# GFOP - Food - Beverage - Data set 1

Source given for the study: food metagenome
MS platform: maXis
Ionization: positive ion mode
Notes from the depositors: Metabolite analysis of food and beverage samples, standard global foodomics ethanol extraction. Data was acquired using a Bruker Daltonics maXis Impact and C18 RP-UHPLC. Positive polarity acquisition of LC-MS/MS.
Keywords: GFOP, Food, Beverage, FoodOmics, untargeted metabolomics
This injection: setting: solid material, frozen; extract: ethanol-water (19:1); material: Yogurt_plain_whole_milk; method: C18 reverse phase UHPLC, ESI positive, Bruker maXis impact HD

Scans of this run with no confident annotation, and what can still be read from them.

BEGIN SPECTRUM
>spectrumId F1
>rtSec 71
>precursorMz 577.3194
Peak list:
- 145.096 Th / 33
- 161.092 Th / 31 (C6H13N2O3+)
- 171.076 Th / 82 (C7H11N2O3+)
- 173.091 Th / 68 (C7H13N2O3+)
- 173.128 Th / 72 (C8H17N2O2+)
- 183.113 Th / 44 (C9H15N2O2+)
- 189.087 Th / 28 (C7H13N2O4+)
- 189.123 Th / 52 (C8H17N2O3+)
- 201.123 Th / 100 (C9H17N2O3+)
- 242.114 Th / 73 (C10H16N3O4+)
- 252.132 Th / 35
- 270.145 Th / 66 (C12H20N3O4+)
- 272.123 Th / 51 (C11H18N3O5+)
- 290.171 Th / 30 (C12H24N3O5+)
- 341.181 Th / 33
- 343.161 Th / 45
- 353.182 Th / 28
- 359.192 Th / 27
- 361.174 Th / 33
- 371.192 Th / 62
- 442.229 Th / 38 (C19H32N5O7+)
- 460.239 Th / 37 (C19H34N5O8+)
END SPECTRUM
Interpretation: Likely CC(NC(=O)C(NC(=O)C(CO)NC(=O)C(NC(=O)C(N)C(C)C)C(C)O)C(C)O)C(=O)NC(C(=O)O)C(C)C or a close isomer (C24H44N6O10, [M+H]+).
Ranked candidates for C24H44N6O10 [M+H]+: CC(NC(=O)C(NC(=O)C(CO)NC(=O)C(NC(=O)C(N)C(C)C)C(C)O)C(C)O)C(=O)NC(C(=O)O)C(C)C: 0.71 | not listed: 0.29

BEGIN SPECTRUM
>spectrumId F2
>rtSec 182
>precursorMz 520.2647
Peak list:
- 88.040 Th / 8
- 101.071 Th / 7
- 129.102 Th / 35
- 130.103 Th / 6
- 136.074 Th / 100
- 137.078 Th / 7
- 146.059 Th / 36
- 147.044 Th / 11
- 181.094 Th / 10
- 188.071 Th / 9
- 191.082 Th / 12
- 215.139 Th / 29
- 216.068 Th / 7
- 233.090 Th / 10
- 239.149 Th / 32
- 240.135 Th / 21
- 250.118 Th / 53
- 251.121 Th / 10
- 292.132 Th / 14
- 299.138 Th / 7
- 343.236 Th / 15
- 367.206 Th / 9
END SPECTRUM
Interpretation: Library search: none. Formula: undetermined. By mass alone: 101.071 C4H9N2O+, 88.040 C3H6NO2+.

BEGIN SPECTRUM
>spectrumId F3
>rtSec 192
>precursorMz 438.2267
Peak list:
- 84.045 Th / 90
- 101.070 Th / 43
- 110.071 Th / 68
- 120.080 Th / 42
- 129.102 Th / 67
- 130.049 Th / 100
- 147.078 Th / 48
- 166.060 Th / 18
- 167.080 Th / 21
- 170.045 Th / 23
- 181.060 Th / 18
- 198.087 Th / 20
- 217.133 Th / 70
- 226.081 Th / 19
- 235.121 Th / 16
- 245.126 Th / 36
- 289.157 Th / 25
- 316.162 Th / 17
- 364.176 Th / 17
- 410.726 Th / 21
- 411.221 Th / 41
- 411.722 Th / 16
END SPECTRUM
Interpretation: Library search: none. Formula: undetermined. By mass alone: 130.049 C5H8NO3+, 120.080 C8H10N+, 110.071 C5H8N3+, 101.070 C4H9N2O+, 84.045 C4H6NO+. Possible markers: 120.080 (phenylalanine immonium), 110.071 (histidine immonium), 84.045 (glutamate or glutamine fragment).

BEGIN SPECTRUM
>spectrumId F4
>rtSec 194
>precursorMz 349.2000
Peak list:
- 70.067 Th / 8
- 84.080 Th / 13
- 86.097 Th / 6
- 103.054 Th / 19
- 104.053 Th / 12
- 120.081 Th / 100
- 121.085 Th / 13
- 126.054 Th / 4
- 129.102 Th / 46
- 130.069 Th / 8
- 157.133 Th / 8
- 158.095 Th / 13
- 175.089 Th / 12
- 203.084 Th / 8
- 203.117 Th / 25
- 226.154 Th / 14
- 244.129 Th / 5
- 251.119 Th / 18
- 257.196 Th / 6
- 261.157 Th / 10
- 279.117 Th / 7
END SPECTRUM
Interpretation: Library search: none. Formula: undetermined. By mass alone: 120.081 C8H10N+, 103.054 C8H7+, 84.080 C5H10N+. Possible markers: 120.081 (phenylalanine immonium).

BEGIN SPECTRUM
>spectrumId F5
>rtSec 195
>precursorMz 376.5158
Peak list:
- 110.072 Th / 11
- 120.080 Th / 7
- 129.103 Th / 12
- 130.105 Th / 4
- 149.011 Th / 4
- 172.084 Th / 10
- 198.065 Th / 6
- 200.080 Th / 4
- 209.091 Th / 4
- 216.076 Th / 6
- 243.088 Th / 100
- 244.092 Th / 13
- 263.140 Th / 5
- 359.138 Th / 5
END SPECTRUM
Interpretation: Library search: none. Formula: undetermined. By mass alone: 129.103 C6H13N2O+, 120.080 C8H10N+.

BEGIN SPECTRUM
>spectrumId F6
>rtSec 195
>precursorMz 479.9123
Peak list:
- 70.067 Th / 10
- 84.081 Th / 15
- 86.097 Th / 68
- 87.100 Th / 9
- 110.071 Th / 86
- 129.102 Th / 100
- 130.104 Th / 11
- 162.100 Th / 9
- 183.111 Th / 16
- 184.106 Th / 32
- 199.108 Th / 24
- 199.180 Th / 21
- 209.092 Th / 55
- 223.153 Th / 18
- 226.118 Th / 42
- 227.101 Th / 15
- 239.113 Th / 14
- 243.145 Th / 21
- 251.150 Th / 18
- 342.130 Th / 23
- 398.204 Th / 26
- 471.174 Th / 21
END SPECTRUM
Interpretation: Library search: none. Formula: undetermined. By mass alone: 86.097 C5H12N+, 84.081 C5H10N+. Possible markers: 86.097 (leucine or isoleucine immonium).

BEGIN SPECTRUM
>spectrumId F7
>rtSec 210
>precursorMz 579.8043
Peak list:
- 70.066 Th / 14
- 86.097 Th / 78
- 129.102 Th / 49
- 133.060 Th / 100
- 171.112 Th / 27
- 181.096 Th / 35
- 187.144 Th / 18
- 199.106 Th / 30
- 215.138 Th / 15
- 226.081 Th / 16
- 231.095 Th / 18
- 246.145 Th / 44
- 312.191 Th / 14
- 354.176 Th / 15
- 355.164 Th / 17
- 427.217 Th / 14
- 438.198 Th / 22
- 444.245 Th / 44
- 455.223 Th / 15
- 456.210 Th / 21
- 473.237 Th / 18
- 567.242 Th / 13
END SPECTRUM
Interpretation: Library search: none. Formula: undetermined. By mass alone: 86.097 C5H12N+, 70.066 C4H8N+. Possible markers: 86.097 (leucine or isoleucine immonium).

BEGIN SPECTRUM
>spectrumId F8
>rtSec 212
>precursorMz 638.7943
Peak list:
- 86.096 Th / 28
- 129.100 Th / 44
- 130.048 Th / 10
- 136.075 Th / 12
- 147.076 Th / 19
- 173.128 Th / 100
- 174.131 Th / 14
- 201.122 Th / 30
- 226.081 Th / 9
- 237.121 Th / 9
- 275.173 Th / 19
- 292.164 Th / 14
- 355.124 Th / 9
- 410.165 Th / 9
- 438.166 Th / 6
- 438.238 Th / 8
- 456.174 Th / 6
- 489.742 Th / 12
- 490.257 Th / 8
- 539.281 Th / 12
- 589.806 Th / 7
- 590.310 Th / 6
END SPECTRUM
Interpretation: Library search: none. Formula: undetermined. By mass alone: 147.076 C5H11N2O3+, 86.096 C5H12N+. Possible markers: 86.096 (leucine or isoleucine immonium).

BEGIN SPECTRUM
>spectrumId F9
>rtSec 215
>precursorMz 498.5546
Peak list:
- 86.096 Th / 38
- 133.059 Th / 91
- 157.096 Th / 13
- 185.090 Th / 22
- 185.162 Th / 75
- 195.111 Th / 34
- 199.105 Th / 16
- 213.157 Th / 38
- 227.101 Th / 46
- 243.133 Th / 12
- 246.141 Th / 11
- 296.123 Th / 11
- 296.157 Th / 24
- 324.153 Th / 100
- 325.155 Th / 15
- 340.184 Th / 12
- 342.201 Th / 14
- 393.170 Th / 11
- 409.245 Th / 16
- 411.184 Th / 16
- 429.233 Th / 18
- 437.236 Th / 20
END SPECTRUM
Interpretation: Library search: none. Formula: undetermined. By mass alone: 86.096 C5H12N+. Possible markers: 86.096 (leucine or isoleucine immonium).

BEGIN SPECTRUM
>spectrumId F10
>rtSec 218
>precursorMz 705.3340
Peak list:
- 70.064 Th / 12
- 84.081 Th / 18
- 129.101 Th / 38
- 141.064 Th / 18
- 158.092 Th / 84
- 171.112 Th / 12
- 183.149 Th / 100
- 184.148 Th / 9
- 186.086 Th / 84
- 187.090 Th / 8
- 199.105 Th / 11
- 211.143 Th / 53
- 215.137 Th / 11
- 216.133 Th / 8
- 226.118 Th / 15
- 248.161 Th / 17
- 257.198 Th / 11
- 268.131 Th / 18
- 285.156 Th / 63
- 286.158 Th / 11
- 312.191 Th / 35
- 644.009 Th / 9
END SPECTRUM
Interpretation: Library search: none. Formula: undetermined. By mass alone: 84.081 C5H10N+, 70.064 C4H8N+. Possible markers: 84.081 (lysine or pipecolate immonium).

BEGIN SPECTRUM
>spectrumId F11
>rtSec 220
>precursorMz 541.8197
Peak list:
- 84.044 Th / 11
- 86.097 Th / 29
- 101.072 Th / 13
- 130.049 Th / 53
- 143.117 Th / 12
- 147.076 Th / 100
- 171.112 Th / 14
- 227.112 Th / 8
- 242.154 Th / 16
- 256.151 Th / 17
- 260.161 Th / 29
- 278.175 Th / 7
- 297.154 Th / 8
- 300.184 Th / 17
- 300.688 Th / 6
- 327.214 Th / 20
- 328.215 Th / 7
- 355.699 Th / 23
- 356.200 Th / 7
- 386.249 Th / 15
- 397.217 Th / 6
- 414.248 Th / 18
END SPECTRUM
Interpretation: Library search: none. Formula: undetermined. By mass alone: 147.076 C5H11N2O3+, 130.049 C5H8NO3+, 101.072 C4H9N2O+, 86.097 C5H12N+, 84.044 C4H6NO+. Possible markers: 86.097 (leucine or isoleucine immonium).

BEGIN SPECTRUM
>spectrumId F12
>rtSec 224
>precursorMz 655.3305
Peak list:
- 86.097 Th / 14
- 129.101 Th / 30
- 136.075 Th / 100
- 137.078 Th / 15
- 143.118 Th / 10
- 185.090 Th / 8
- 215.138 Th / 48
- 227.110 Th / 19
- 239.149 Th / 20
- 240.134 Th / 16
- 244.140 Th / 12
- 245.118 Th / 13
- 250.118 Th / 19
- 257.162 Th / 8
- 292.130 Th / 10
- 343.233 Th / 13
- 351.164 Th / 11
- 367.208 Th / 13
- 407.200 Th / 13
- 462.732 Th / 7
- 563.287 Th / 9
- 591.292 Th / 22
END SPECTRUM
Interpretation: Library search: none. Formula: undetermined. By mass alone: 143.118 C7H15N2O+, 86.097 C5H12N+.

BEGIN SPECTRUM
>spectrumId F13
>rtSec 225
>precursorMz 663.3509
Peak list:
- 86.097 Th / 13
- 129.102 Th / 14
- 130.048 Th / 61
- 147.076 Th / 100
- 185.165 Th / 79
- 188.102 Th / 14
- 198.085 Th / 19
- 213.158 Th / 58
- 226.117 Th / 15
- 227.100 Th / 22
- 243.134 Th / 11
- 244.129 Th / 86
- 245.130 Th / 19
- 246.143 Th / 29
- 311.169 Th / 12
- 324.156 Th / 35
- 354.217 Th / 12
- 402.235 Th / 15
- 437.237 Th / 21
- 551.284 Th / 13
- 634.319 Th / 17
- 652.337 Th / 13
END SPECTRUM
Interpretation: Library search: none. Formula: undetermined. By mass alone: 147.076 C5H11N2O3+, 86.097 C5H12N+.

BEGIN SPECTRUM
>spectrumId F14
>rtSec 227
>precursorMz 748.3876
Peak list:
- 136.075 Th / 34
- 169.133 Th / 34 (C9H17N2O+)
- 181.096 Th / 29 (C7H11N5O+•)
- 197.128 Th / 41 (C10H17N2O2+)
- 209.093 Th / 9 (C10H13N2O3+)
- 231.168 Th / 16
- 258.107 Th / 10
- 275.104 Th / 6
- 280.162 Th / 6 (C9H22N5O5+)
- 292.129 Th / 47 (C14H18N3O4+)
- 293.132 Th / 6
- 326.171 Th / 6
- 328.223 Th / 100
- 329.225 Th / 19
- 421.171 Th / 32
- 422.174 Th / 7
- 457.265 Th / 26
- 458.270 Th / 6
- 518.224 Th / 6 (C24H32N5O8+)
- 617.293 Th / 9
- 618.295 Th / 6 (C33H40N5O7+)
- 748.388 Th / 21 (C35H54N7O11+ precursor)
END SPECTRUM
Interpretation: [M+H]+ of C35H53N7O11; a weak lead is CC(C)CC(NC(=O)C(NC(=O)C1CCCN1C(=O)C(CCC(=O)O)NC(=O)C(CCC(N)=O)NC(=O)C(N)Cc1ccc(O)cc1)C(C)C)C(=O)O or something close to it.
Ranked candidates for C35H53N7O11 [M+H]+: CC(C)CC(NC(=O)C(NC(=O)C1CCCN1C(=O)C(CCC(=O)O)NC(=O)C(CCC(N)=O)NC(=O)C(N)Cc1ccc(O)cc1)C(C)C)C(=O)O: 0.52 | not listed: 0.48

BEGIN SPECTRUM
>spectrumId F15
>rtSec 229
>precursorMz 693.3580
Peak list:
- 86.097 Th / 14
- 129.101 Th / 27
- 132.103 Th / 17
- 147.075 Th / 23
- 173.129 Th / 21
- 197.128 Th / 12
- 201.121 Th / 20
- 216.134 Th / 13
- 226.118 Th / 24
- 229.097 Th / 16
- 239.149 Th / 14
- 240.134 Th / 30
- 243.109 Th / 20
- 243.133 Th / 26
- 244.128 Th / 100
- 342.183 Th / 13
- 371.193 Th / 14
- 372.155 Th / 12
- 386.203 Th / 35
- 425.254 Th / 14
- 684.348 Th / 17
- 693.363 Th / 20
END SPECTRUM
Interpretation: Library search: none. Formula: undetermined. By mass alone: 132.103 C6H14NO2+, 86.097 C5H12N+.

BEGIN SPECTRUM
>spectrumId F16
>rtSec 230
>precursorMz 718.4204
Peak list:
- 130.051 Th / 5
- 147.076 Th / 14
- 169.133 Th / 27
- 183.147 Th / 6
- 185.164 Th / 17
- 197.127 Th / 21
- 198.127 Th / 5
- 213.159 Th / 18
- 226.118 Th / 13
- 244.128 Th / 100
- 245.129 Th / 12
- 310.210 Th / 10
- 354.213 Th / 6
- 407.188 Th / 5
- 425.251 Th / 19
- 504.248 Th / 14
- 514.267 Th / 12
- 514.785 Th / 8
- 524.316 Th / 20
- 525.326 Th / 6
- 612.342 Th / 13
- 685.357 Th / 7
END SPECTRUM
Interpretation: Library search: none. Formula: undetermined. By mass alone: 147.076 C5H11N2O3+, 130.051 C5H8NO3+.

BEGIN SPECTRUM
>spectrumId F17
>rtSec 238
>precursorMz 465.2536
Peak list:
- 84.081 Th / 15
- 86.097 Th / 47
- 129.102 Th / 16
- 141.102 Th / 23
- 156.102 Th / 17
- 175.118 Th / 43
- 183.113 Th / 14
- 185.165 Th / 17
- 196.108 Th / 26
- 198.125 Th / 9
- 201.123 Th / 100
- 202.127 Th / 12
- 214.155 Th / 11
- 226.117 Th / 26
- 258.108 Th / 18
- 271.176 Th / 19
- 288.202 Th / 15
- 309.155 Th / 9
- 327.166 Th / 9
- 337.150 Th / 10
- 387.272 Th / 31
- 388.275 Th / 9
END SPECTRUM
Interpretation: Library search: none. Formula: undetermined. By mass alone: 156.102 C8H14NO2+, 86.097 C5H12N+, 84.081 C5H10N+. Possible markers: 86.097 (leucine or isoleucine immonium).

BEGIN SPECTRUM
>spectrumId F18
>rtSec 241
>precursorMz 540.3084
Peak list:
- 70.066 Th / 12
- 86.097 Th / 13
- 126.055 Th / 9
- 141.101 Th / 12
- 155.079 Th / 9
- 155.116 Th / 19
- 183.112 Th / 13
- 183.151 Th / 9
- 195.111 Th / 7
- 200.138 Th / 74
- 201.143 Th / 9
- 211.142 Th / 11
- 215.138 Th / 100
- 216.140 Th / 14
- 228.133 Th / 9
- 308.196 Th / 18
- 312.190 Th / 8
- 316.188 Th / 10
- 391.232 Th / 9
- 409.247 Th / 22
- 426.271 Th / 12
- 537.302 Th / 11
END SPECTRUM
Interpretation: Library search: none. Formula: undetermined. By mass alone: 126.055 C6H8NO2+, 86.097 C5H12N+, 70.066 C4H8N+.

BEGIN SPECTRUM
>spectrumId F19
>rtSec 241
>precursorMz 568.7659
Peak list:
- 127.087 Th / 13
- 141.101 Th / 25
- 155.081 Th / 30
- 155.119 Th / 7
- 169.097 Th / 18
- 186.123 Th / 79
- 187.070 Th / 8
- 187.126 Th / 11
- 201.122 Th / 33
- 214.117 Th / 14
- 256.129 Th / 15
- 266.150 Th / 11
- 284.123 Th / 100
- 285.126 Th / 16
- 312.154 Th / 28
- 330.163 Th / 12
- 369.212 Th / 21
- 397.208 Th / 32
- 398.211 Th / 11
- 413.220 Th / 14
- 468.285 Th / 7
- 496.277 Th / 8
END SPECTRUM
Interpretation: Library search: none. Formula: undetermined. By mass alone: 155.119 C8H15N2O+.

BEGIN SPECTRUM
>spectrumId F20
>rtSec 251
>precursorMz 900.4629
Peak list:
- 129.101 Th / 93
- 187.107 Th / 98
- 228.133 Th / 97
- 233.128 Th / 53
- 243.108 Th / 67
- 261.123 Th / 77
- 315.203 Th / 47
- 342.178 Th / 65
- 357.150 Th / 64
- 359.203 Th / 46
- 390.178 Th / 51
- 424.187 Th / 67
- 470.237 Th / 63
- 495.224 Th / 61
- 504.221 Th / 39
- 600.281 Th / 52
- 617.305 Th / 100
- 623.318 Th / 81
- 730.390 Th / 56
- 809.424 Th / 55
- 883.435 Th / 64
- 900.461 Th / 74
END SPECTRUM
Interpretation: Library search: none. Formula: undetermined. Mass differences fit NH3 to 883.435.

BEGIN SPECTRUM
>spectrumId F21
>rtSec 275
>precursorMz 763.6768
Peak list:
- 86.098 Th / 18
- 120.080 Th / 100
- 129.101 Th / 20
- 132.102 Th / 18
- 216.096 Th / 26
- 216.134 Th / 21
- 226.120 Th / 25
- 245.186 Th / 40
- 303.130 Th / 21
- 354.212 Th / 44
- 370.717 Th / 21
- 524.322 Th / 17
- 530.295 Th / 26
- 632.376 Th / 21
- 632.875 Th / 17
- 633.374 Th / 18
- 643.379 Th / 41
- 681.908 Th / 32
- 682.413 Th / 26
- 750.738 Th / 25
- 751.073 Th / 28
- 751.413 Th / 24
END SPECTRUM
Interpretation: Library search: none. Formula: undetermined. By mass alone: 132.102 C6H14NO2+, 120.080 C8H10N+. Possible markers: 120.080 (phenylalanine immonium).

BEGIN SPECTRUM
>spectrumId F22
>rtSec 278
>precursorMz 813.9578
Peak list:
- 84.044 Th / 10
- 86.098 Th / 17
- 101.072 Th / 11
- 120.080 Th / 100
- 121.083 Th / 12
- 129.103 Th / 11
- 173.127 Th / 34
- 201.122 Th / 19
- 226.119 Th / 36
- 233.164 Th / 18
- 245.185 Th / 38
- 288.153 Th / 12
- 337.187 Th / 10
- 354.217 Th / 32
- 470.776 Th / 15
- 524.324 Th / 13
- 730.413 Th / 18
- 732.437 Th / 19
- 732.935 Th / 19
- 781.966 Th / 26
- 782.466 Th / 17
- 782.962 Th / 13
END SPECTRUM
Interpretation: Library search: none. Formula: undetermined. By mass alone: 129.103 C6H13N2O+, 120.080 C8H10N+, 84.044 C4H6NO+. Possible markers: 120.080 (phenylalanine immonium).
